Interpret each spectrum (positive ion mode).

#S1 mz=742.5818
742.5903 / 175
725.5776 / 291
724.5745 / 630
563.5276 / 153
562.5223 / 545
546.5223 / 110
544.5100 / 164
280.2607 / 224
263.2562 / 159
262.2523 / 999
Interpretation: The ion is C42H80NO9+. A better scan would help confirm this. Observed at 542 s.

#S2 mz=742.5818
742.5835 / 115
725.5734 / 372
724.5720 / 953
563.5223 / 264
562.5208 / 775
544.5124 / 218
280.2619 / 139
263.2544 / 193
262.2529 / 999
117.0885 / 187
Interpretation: The ion is C42H80NO9+. A better scan would help confirm this. Observed at 543 s.

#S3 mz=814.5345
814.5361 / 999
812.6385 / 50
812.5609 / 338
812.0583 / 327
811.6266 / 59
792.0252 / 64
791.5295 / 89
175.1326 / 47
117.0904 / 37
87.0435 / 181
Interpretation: Fragments with one fitting formula: 117.0904 C6H13O2+, 87.0435 C4H7O2+. Observed at 543 s.

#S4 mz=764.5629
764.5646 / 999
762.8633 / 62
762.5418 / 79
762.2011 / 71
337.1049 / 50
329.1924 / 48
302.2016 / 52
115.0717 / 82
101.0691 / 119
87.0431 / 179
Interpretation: Fragments with one fitting formula: 101.0691 C4H9N2O+, 87.0431 C4H7O2+. Observed at 543 s.

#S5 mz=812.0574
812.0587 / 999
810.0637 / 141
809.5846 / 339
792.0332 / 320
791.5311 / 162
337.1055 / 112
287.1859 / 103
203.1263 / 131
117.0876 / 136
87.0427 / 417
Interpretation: Fragments with one fitting formula: 87.0427 C4H7O2+. Observed at 545 s.

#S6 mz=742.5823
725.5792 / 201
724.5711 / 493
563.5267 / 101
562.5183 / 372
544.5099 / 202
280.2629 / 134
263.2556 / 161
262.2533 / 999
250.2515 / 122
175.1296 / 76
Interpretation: Best ion formula, uncertain: C42H80NO9+. A better scan would help confirm this. Observed at 547 s.

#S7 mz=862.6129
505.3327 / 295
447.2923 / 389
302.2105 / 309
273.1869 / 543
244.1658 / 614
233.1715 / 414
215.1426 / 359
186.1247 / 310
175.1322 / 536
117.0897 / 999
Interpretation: Unassigned. Observed at 547 s.

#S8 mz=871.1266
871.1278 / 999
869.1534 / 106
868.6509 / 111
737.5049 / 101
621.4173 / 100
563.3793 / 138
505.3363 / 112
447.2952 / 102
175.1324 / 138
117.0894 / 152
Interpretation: Unknown. Observed at 547 s.

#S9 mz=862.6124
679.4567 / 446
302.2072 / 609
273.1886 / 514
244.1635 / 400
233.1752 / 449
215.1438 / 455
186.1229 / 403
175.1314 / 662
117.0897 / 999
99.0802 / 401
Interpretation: Fragments with one fitting formula: 99.0802 C6H11O+. Observed at 547 s.

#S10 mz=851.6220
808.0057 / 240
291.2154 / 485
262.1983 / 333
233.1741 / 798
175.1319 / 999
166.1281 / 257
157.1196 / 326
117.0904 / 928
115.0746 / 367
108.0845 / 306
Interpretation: Fragments with one fitting formula: 117.0904 C6H13O2+, 115.0746 C6H11O2+. Observed at 548 s.

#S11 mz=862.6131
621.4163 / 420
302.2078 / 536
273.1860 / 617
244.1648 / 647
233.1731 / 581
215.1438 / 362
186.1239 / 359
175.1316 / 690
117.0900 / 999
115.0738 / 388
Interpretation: Fragments with one fitting formula: 117.0900 C6H13O2+. Observed at 548 s.

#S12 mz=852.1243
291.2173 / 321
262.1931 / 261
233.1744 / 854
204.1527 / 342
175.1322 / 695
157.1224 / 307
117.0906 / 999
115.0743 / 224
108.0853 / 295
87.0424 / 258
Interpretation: Fragments with one fitting formula: 117.0906 C6H13O2+, 87.0424 C4H7O2+. Observed at 548 s.

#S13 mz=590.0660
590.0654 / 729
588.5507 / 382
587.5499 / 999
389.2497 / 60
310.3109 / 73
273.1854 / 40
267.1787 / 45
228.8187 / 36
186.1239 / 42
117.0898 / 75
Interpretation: Reads as inorganic or metal-containing ion. Confidence 0.80. Observed at 548 s.

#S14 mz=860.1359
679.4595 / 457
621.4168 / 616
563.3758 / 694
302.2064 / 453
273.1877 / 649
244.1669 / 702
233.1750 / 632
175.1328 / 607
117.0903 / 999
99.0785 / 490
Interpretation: Fragments with one fitting formula: 117.0903 C6H13O2+. Observed at 549 s.

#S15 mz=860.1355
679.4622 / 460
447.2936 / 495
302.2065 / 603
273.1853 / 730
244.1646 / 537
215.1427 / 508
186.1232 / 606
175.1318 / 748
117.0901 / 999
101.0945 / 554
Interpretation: Fragments with one fitting formula: 117.0901 C6H13O2+. Observed at 549 s.

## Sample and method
Species: Homo sapiens
MS platform: maXis
Preparation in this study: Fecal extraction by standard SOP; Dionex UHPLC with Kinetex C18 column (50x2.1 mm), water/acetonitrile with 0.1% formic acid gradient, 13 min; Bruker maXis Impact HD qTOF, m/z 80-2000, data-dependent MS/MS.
Material: feces
Title: Danone fermentation study
Keywords: fecal, fermentation, fermented foods
